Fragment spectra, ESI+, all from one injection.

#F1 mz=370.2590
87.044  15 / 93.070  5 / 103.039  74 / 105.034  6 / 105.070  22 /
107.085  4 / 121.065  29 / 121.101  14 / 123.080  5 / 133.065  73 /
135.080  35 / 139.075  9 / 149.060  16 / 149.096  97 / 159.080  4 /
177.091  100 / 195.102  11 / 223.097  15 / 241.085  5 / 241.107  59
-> Assigned ions: 177.091 C11H13O2+, 149.096 C10H13O+, 133.065 C9H9O+, 103.039 C4H7O3+. Ion C20H36NO5+, likely [M+NH4]+ of C20H32O5; structure open. RT = 364 s.
Possible structures for C20H32O5 [M+NH4]+ (probability): CC(C)(C)CC(C)(C)c1ccc(OCCOCCOCC(=O)O)cc1 (in silico) 0.13; CCCCCC(C)(C)c1ccc(OCCOCCOCC(=O)O)cc1 0.10; 2-[2-[2-(4-octylphenoxy)ethoxy]ethoxy]acetic acid, CCCCCCCCc1ccc(OCCOCCOCC(=O)O)cc1 0.03; none of these 0.74

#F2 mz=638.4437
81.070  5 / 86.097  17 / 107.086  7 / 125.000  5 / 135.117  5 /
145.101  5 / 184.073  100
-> Fragments with one fitting formula: 145.101 C11H13+, 107.086 C8H11+, 86.097 C5H12N+, 81.070 C6H9+. RT = 379 s

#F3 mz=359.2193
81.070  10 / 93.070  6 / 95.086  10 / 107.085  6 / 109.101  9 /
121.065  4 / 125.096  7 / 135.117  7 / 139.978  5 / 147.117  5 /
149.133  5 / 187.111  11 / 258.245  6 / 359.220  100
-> Fragments: 187.111 C13H15O+, 95.086 C7H11+. Best ion formula, uncertain: C20H32NaO4+. RT = 418 s

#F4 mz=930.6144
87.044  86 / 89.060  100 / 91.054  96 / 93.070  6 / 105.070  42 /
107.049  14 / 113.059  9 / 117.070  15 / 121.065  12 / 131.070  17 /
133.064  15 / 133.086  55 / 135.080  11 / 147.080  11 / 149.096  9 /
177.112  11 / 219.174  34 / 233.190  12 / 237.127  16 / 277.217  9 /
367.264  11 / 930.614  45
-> Main product ions: 91.054 C7H7+, 89.060 C4H9O2+, 87.044 C4H7O2+. Ion C49H88NO15+, likely [M+NH4]+ of C49H84O15; structure open. RT = 422 s

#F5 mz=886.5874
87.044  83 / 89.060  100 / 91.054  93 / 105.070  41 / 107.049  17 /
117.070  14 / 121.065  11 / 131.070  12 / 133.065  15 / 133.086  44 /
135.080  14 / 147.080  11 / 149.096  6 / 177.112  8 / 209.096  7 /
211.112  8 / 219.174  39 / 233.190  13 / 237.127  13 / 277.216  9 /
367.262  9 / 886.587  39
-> Peaks explained: 219.174 C15H23O+, 133.065 C9H9O+, 107.049 C7H7O+, 105.070 C8H9+, 91.054 C7H7+, 87.044 C4H7O2+. Ion C47H84NO14+, likely [M+NH4]+ of C47H80O14; structure open. RT = 422 s

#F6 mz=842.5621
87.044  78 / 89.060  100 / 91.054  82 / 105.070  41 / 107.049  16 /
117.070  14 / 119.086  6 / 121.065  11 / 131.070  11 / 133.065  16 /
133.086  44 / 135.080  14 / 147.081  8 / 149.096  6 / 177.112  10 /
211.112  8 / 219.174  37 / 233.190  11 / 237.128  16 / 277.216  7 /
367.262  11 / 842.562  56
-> Ion C45H80NO13+, likely [M+NH4]+ of C45H76O13; structure open. RT = 426 s

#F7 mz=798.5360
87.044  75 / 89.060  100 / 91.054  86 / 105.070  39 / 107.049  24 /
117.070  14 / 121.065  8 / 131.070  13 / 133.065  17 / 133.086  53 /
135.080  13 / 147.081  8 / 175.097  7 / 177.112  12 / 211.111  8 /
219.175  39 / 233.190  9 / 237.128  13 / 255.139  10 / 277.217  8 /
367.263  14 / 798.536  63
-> Fragments with one fitting formula: 133.086 C6H13O3+, 131.070 C6H11O3+, 117.070 C9H9+, 107.049 C7H7O+, 105.070 C8H9+, 91.054 C7H7+, 89.060 C4H9O2+, 87.044 C4H7O2+. Often a marker: 133.086 (polyethylene glycol unit), 91.054 (benzyl or tropylium), 89.060 (polyethylene glycol unit); isomers are possible. RT = 428 s

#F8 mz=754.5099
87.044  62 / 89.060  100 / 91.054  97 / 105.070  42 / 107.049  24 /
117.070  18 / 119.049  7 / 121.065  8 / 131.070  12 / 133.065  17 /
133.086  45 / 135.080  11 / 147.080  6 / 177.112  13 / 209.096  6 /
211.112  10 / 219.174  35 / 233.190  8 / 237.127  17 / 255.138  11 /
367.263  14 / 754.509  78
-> Fragment formulas: 91.054 C7H7+, 87.044 C4H7O2+. Ion C41H72NO11+, likely [M+NH4]+ of C41H68O11; structure open. RT = 430 s

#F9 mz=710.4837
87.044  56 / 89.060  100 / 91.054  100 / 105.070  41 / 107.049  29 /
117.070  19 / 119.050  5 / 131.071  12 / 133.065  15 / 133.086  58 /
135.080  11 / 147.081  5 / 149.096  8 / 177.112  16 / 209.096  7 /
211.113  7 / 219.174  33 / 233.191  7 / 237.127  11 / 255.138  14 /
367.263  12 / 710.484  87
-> Assigned ions: 219.174 C15H23O+, 117.070 C9H9+, 107.049 C7H7O+, 105.070 C8H9+, 91.054 C7H7+, 87.044 C4H7O2+. Best ion formula, uncertain: C39H68NO10+. RT = 434 s

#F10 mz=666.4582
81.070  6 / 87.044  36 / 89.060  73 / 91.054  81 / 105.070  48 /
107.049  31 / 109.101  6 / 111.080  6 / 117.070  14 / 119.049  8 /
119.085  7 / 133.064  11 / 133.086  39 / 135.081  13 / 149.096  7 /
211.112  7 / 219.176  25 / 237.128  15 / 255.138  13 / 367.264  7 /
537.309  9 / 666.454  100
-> Assigned ions: 107.049 C7H7O+, 105.070 C8H9+, 91.054 C7H7+, 87.044 C4H7O2+. Best ion formula, uncertain: C37H64NO9+. RT = 437 s

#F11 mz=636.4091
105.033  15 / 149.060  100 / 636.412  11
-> Main product ions: 149.060 C9H9O2+, 105.033 C7H5O+. Ion C35H58NO9+, likely [M+NH4]+ of C35H54O9; structure open. Class: Benzene and substituted derivatives. RT = 437 s.
Possible structures for C35H54O9 [M+NH4]+ (probability): CC(C)(C)CC(C)(C)c1ccc(OCCOCCOCCOCCOCCOCCOCCOC(=O)c2ccccc2)cc1 (in silico) 0.17; CCCCCCCCc1ccc(OCCOCCOCCOCCOCCOCCOCCOC(=O)c2ccccc2)cc1 0.04; none of these 0.79

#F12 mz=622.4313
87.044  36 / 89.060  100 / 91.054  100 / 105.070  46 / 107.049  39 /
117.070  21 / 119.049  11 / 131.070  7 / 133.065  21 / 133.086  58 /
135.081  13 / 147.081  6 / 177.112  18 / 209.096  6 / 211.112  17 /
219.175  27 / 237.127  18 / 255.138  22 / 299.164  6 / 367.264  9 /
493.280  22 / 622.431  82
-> Ranked ion formulas (unconfirmed): C35H60NO8+, score 0.85. Assuming C35H60NO8+: peaks explained: 105.070 C8H9+, 91.054 C7H7+. RT = 438 s

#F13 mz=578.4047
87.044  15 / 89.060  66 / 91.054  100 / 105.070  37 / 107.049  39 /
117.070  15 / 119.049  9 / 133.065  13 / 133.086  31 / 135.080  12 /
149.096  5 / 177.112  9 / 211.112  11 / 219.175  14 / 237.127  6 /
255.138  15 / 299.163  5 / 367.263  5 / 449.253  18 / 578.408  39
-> Fragments: 107.049 C7H7O+, 105.070 C8H9+, 91.054 C7H7+. Ion C33H56NO7+, likely [M+NH4]+ of C33H52O7; structure open. RT = 441 s

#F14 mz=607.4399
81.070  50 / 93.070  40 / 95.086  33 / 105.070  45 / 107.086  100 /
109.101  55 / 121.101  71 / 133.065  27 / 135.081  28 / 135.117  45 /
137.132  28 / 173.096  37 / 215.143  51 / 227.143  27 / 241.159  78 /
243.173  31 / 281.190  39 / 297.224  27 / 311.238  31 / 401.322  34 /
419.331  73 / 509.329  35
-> Fragments with one fitting formula: 135.117 C10H15+, 121.101 C9H13+, 109.101 C8H13+, 107.086 C8H11+, 105.070 C8H9+, 95.086 C7H11+, 93.070 C7H9+, 81.070 C6H9+. RT = 456 s

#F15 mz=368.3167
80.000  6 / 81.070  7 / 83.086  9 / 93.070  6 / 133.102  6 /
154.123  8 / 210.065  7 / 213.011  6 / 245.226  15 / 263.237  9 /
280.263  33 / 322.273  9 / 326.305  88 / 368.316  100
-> Main product ions: 326.305 C20H40NO2+, 322.273 C20H36NO2+, 280.263 C18H34NO+, 83.086 C6H11+. Best ion formula, uncertain: C22H42NO3+. RT = 473 s

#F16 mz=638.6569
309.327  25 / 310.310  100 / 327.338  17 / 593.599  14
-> Ranked ion formulas (unconfirmed): C40H84N3O2+, score 0.18. Neutral losses: C2H7N to 593.599. RT = 567 s

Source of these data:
Study organism: Homo sapiens
MS platform: Q Exactive
Setting: house
Material: surface swab
Extract: ethanol
Data set: Homechem LCMS data
Repository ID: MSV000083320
